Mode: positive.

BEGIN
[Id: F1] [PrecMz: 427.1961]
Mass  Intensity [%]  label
373.1716  5
343.1617  15
265.1396  14  C15H21O4+
248.1288  8
247.1315  7  C15H19O3+
178.0582  12
177.0534  100  C10H9O3+
175.1092  4  C12H15O+
150.0874  5
146.0346  4
145.0268  12  C9H5O2+
127.0390  8  C6H7O3+
123.0405  4
END
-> Tentative composition C21H31O9+. A better scan would help confirm this. (p = 0.64). It comes off at 116 s.

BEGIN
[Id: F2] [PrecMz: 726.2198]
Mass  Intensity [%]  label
377.0831  8  C18H17O9+
356.1043  5
355.1011  23  C16H19O9+
164.0408  10
163.0377  100  C9H7O3+
END
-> Tentatively Chlorogenic Acid, O=C(C=Cc1ccc(O)c(O)c1)OC1CC(O)(C(=O)O)CC(O)C1O or a related isomer (C16H18O9, [2M+NH4]+). This ion alone may not settle the call. (p = 0.65). It comes off at 125 s.

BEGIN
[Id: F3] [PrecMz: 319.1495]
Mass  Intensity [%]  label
319.1510  7  C14H19N6O3+ precursor
303.1287  6
302.1222  27  C14H16N5O3+ (loss of NH3)
286.0713  5
284.1154  14
278.1313  16
277.1276  100  C13H17N4O3+ (loss of CH2N2)
260.1204  7
259.1162  41  C13H15N4O2+ (loss of CH4N2O)
233.1360  10  C12H17N4O+ (loss of C2H2N2O2)
231.0746  34  C12H11N2O3+ (loss of C2H8N4)
202.0900  4
187.0844  4  C11H11N2O+
151.0598  7  C6H7N4O+
150.0522  7
140.0812  4  C6H10N3O+
134.0598  4  C8H8NO+
132.0433  7  C8H6NO+
END
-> Tentative composition C14H19N6O3+. A better scan would help confirm this. (p = 0.75). It comes off at 124 s.

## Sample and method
Organism or sample type: Solanum tuberosum
Acquired on: maXis
Preparation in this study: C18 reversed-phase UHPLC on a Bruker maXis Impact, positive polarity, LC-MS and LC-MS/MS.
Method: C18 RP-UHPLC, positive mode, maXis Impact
Data set: Food potato 2018
